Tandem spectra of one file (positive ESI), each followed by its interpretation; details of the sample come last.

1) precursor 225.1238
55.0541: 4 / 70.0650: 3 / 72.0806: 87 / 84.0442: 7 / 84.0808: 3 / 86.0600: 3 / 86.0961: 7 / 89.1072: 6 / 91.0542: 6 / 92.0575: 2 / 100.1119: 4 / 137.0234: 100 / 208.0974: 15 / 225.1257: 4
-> Tentatively N-(4-aminobutyl)-2,5-dihydroxybenzamide, NCCCCNC(=O)c1cc(O)ccc1O or a related isomer (C11H16N2O3, [M+H]+). Elutes at 123 s.
Fragment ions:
  72.0806: C4H10N+
  84.0442: C4H6NO+
  86.0961: C5H12N+
  89.1072: C4H13N2+
  91.0542: C7H7+
  137.0234: C7H5O3+ loss of C4H12N2
  208.0974: C11H14NO3+ loss of NH3
  225.1257: C11H17N2O3+ precursor
Ranked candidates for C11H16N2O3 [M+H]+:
  N-(4-aminobutyl)-2,5-dihydroxybenzamide, NCCCCNC(=O)c1cc(O)ccc1O (45%)
  Aminochelin, NCCCCNC(=O)c1cccc(O)c1O (10%)
  N-(1-aminobutyl)-2,3-dihydroxybenzamide, CCCC(N)NC(=O)c1cccc(O)c1O (7%)
  none of these (38%)

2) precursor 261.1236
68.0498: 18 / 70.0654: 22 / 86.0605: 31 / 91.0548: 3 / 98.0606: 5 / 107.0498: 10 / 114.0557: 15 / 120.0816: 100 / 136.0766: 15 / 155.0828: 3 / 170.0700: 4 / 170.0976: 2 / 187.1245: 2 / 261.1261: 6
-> [M+H]+ of C14H16N2O3: cyclo(tyrosyl-prolyl), O=C1NC(Cc2ccc(O)cc2)C(=O)N2CCCC12, or an isomer much like it. Likely class: Carboxylic acids and derivatives. A better scan would help confirm this. Elutes at 131 s.
Fragment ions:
  68.0498: C4H6N+
  70.0654: C4H8N+
  86.0605: C4H8NO+
  98.0606: C5H8NO+
  107.0498: C7H7O+
  114.0557: C5H8NO2+
  120.0816: C8H10N+
  261.1261: C14H17N2O3+ precursor
Ranked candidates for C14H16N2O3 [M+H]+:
  cyclo(tyrosyl-prolyl), O=C1NC(Cc2ccc(O)cc2)C(=O)N2CCCC12 (93%)
  none of these (7%)

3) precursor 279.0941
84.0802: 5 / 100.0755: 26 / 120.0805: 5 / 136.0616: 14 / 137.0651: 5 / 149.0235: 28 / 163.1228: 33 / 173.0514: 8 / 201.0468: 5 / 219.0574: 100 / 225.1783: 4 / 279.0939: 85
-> Ion formula C18H16OP+; adduct and structure open. A better scan would help confirm this. Much of the strong signal is not assigned to this ion. Elutes at 151 s.

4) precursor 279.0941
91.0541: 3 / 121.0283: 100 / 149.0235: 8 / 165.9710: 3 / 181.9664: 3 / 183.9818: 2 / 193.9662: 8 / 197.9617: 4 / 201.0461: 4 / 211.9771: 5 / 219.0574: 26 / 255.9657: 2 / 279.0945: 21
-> Ion formula C18H16OP+; adduct and structure open. A better scan would help confirm this. Much of the strong signal is not assigned to this ion. Elutes at 169 s.

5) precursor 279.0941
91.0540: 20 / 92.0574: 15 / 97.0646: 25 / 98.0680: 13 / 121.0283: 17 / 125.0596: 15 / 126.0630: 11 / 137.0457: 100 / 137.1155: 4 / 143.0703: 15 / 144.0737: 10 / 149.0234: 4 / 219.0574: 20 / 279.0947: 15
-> Ion formula probably C18H16OP+. A better scan would help confirm this. Much of the strong signal is not assigned to this ion. Elutes at 173 s.

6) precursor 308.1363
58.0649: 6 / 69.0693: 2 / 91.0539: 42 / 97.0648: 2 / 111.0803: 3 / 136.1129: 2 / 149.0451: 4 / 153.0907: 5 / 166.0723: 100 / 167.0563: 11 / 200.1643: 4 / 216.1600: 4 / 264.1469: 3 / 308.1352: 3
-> Ion C13H18N5O4+, likely [M+H]+ of C13H17N5O4; structure open. Elutes at 207 s.
Fragment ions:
  58.0649: C3H8N+
  91.0539: C7H7+
  153.0907: C9H13O2+
  166.0723: C6H8N5O+
  167.0563: C6H7N4O2+
  308.1352: C13H18N5O4+ precursor

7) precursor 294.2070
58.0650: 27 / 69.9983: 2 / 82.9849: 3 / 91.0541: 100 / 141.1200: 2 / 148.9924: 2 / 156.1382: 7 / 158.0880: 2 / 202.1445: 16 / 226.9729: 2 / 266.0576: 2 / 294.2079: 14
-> Ion formula probably C17H28NO3+. Likely class: Benzene and substituted derivatives. Elutes at 210 s.
Fragment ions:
  58.0650: C3H8N+
  91.0541: C7H7+
  156.1382: C9H18NO+
  202.1445: C10H20NO3+ loss of C7H8
  294.2079: C17H28NO3+ precursor

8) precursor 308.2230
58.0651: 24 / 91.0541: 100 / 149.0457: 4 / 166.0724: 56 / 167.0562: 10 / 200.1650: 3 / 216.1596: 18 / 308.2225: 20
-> Ion formula probably C18H30NO3+. Elutes at 212 s.
Fragment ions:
  58.0651: C3H8N+
  91.0541: C7H7+
  216.1596: C11H22NO3+ loss of C7H8
  308.2225: C18H30NO3+ precursor

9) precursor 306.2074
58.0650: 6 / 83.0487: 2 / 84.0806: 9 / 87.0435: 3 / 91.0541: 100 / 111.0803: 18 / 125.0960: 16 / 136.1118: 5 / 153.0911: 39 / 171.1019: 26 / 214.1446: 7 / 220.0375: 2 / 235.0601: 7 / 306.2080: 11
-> Formula candidates: C18H28NO3+ (score 0.76, explains 82%). If right, neutral C18H27NO3, [M+H]+. Assuming C18H28NO3+: fragment formulas: 171.1019 C9H15O3+, 153.0911 C9H13O2+, 136.1118 C9H14N+, 125.0960 C8H13O+, 111.0803 C7H11O+, 91.0541 C7H7+, 84.0806 C5H10N+, 58.0650 C3H8N+. Elutes at 219 s.

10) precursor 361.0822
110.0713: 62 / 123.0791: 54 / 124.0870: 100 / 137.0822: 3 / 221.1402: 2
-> Low-mass fragments fit 124.0870 C6H10N3+, 110.0713 C5H8N3+. Formula candidates: C12H17N4O7S+ (score 0.17, explains 78%). Elutes at 225 s.

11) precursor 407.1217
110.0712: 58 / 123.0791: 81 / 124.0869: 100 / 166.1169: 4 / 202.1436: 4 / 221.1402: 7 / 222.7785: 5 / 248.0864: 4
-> Low-mass fragments fit 124.0869 C6H10N3+, 110.0712 C5H8N3+. Formula candidates: C18H23N4O3S2+ (score 0.17, explains 89%). Elutes at 242 s.

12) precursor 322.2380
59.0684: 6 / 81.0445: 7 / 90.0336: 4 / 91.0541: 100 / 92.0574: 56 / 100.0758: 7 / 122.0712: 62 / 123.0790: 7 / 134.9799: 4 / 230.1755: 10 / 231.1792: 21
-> Ion formula C19H32NO3+; adduct and structure open. This ion alone may not settle the call. Elutes at 261 s.

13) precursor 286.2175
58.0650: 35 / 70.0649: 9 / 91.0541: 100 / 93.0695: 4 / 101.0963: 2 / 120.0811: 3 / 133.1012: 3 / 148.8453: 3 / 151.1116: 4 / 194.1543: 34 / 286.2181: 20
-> Ion C19H28NO+, likely [M]+ of C19H28NO; structure open. Elutes at 289 s.
Fragment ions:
  58.0650: C3H8N+
  70.0649: C4H8N+
  91.0541: C7H7+
  93.0695: C7H9+
  151.1116: C10H15O+
  194.1543: C12H20NO+ loss of C7H8
  286.2181: C19H28NO+ precursor

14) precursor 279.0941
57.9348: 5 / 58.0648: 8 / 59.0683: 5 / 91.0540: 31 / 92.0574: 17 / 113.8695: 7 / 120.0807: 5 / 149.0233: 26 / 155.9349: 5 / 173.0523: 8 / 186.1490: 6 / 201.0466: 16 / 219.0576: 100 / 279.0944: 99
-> Ion formula C18H16OP+; adduct and structure open. Elutes at 304 s.

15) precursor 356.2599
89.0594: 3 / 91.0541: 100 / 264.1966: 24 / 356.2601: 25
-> Ion formula probably C23H34NO2+. Elutes at 305 s.
Fragment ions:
  91.0541: C7H7+
  356.2601: C23H34NO2+ precursor

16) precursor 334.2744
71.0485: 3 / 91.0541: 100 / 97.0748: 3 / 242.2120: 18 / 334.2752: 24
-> Ion formula C21H36NO2+; adduct and structure open. Elutes at 308 s.
Fragment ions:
  91.0541: C7H7+
  242.2120: C14H28NO2+ loss of C7H8
  334.2752: C21H36NO2+ precursor
Ranked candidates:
  benzyl-(2-decoxy-2-oxoethyl)-dimethylazanium, CCCCCCCCCCOC(=O)C[N+](C)(C)Cc1ccccc1 as [M]+ (30%)
  benzyl N-tridecylcarbamate, CCCCCCCCCCCCCNC(=O)OCc1ccccc1 as [M+H]+ (15%)
  benzyl-dimethyl-(3-nonoxy-3-oxopropyl)azanium, CCCCCCCCCOC(=O)CC[N+](C)(C)Cc1ccccc1 as [M]+ (4%)
  none of these (51%)

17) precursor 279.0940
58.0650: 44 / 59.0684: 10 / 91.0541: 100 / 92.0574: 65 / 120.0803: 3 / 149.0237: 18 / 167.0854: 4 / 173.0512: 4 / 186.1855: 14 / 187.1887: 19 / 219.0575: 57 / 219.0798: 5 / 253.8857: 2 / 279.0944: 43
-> Ion formula C18H16OP+; adduct and structure open. Much of the strong signal is not assigned to this ion. Elutes at 315 s.

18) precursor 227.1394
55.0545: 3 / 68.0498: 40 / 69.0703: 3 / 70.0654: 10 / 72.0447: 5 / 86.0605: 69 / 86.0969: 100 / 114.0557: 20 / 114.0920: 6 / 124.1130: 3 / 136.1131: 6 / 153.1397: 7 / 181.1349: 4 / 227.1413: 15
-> Likely cyclo(L-Leu-L-4-Hyp), CC(C)CC1NC(=O)C2CC(O)CN2C1=O or a close isomer (C11H18N2O3, [M+H]+). Likely class: Carboxylic acids and derivatives. Elutes at 317 s.
Fragment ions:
  68.0498: C4H6N+
  70.0654: C4H8N+
  72.0447: C3H6NO+
  86.0605: C4H8NO+
  86.0969: C5H12N+
  114.0557: C5H8NO2+
  114.0920: C6H12NO+
  227.1413: C11H19N2O3+ precursor
Ranked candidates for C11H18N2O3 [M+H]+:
  cyclo(L-Leu-L-4-Hyp), CC(C)CC1NC(=O)C2CC(O)CN2C1=O (43%)
  CC(C)CC1NC(=O)C2C(O)CCN2C1=O (26%)
  CCC(C)C1NC(=O)C2C(O)CCN2C1=O (5%)
  CCC(C)C1NC(=O)C2CCC(O)N2C1=O (4%)
  CC(C)CC1N=C(O)C2CCC(O)N2C1=O (3%)
  none of these (19%)

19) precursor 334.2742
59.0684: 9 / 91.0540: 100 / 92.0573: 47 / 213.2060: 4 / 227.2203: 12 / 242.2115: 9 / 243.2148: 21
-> Ion C21H36NO2+, likely [M]+ of C21H36NO2; structure open. Elutes at 320 s.
Fragment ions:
  91.0540: C7H7+
  242.2115: C14H28NO2+ loss of C7H8
Ranked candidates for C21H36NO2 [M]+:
  C[N+](C)(CCCCCCCCCCCC(=O)O)Cc1ccccc1 (in silico) (23%)
  none of these (77%)

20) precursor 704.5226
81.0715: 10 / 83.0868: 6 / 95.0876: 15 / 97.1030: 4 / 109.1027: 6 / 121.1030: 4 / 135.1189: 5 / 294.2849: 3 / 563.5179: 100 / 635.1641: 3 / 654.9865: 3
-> Ion C38H75NO8P+, likely [M+H]+ of C38H74NO8P; structure open. Likely class: Glycerophospholipids. Elutes at 320 s.
Ranked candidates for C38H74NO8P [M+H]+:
  CCCCCCCCCCCCCCCC(=O)OCC(COP(=O)(O)OCCN)OC(=O)CCCCCCCC1CC1CCCCCC (11%)
  CCCCCCCCCCCCCCCC(=O)OC(COC(=O)CCCCCCCC1CC1CCCCCC)COP(=O)(O)OCCN (5%)
  none of these (84%)

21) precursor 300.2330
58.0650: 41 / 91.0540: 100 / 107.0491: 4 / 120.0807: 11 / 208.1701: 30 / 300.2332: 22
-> Ion formula probably C20H30NO+. Elutes at 326 s.
Fragment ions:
  58.0650: C3H8N+
  91.0540: C7H7+
  107.0491: C7H7O+
  120.0807: C8H10N+
  208.1701: C13H22NO+ loss of C7H8
  300.2332: C20H30NO+ precursor

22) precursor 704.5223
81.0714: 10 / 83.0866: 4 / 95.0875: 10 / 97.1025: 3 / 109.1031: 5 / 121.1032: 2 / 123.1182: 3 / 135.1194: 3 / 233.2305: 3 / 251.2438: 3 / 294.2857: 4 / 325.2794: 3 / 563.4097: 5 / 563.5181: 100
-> Ion C38H75NO8P+, likely [M+H]+ of C38H74NO8P; structure open. Likely class: Glycerophospholipids. Elutes at 333 s.
Ranked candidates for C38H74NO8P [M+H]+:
  CCCCCCCCCCCCCCCC(=O)OCC(COP(=O)(O)OCCN)OC(=O)CCCCCCCC1CC1CCCCCC (11%)
  CCCCCCCCCCCCCCCC(=O)OC(COC(=O)CCCCCCCC1CC1CCCCCC)COP(=O)(O)OCCN (5%)
  none of these (84%)

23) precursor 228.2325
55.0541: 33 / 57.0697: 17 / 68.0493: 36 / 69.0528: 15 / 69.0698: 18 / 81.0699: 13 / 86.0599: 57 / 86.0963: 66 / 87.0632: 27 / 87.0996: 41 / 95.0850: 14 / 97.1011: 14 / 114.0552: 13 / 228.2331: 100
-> Ion C14H30NO+, likely [M+H]+ of C14H29NO; structure open. Elutes at 333 s.
Fragment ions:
  55.0541: C4H7+
  57.0697: C4H9+
  68.0493: C4H6N+
  69.0698: C5H9+
  81.0699: C6H9+
  86.0599: C4H8NO+
  86.0963: C5H12N+
  95.0850: C7H11+
  97.1011: C7H13+
  228.2331: C14H30NO+ precursor

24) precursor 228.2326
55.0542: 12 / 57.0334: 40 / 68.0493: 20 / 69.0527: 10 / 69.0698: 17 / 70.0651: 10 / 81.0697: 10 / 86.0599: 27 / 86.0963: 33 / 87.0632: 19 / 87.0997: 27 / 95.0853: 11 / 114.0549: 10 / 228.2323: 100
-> Ion C14H30NO+, likely [M+H]+ of C14H29NO; structure open. Elutes at 340 s.
Fragment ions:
  55.0542: C4H7+
  57.0334: C3H5O+
  68.0493: C4H6N+
  69.0698: C5H9+
  70.0651: C4H8N+
  81.0697: C6H9+
  86.0599: C4H8NO+
  86.0963: C5H12N+
  95.0853: C7H11+
  228.2323: C14H30NO+ precursor

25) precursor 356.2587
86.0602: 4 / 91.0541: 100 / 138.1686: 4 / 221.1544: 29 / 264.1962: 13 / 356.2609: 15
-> Ion C23H34NO2+, likely [M+H]+ of C23H33NO2; structure open. Elutes at 347 s.
Fragment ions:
  86.0602: C4H8NO+
  91.0541: C7H7+
  264.1962: C16H26NO2+ loss of C7H8
  356.2609: C23H34NO2+ precursor

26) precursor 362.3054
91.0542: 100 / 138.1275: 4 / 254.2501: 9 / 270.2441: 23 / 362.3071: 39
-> Likely C[N+](C)(CCCCCCCCCCCCCC(=O)O)Cc1ccccc1 or a close isomer (C23H40NO2, [M]+). Elutes at 361 s.
Fragment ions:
  91.0542: C7H7+
  138.1275: C9H16N+
  362.3071: C23H40NO2+ precursor
Ranked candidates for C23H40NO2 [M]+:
  C[N+](C)(CCCCCCCCCCCCCC(=O)O)Cc1ccccc1 (80%)
  none of these (20%)

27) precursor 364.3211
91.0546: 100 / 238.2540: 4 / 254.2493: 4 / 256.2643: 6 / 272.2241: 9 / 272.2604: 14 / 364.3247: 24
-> Tentatively benzoxonium chloride, CCCCCCCCCCCC[N+](CCO)(CCO)Cc1ccccc1 or a related isomer (C23H42NO2, [M]+). Likely class: Benzene and substituted derivatives. Elutes at 362 s.
Fragment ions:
  91.0546: C7H7+
  364.3247: C23H42NO2+ precursor
Ranked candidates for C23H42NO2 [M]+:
  benzoxonium chloride, CCCCCCCCCCCC[N+](CCO)(CCO)Cc1ccccc1 (61%)
  C[N+](C)(CCCCCCCCCCCCC(O)CO)Cc1ccccc1 (in silico) (6%)
  none of these (33%)

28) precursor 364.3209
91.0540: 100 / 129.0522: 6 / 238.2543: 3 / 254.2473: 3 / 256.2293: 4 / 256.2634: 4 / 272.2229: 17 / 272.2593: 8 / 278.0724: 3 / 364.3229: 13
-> Tentatively benzoxonium chloride, CCCCCCCCCCCC[N+](CCO)(CCO)Cc1ccccc1 or a related isomer (C23H42NO2, [M]+). Likely class: Benzene and substituted derivatives. Elutes at 366 s.
Fragment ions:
  91.0540: C7H7+
  364.3229: C23H42NO2+ precursor
Ranked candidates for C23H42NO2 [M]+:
  benzoxonium chloride, CCCCCCCCCCCC[N+](CCO)(CCO)Cc1ccccc1 (60%)
  C[N+](C)(CCCCCCCCCCCCC(O)CO)Cc1ccccc1 (in silico) (6%)
  none of these (34%)

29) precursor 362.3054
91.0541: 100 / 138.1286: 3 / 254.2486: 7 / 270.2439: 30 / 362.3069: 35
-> Likely C[N+](C)(CCCCCCCCCCCCCC(=O)O)Cc1ccccc1 or a close isomer (C23H40NO2, [M]+). Elutes at 370 s.
Fragment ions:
  91.0541: C7H7+
  362.3069: C23H40NO2+ precursor
Ranked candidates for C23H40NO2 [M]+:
  C[N+](C)(CCCCCCCCCCCCCC(=O)O)Cc1ccccc1 (80%)
  none of these (20%)

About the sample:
Organism: Escherichia coli
Instrument: Orbitrap ID-X
This injection: method: Orbitrap ID-X LC-MS/MS; extract: butanol
Study: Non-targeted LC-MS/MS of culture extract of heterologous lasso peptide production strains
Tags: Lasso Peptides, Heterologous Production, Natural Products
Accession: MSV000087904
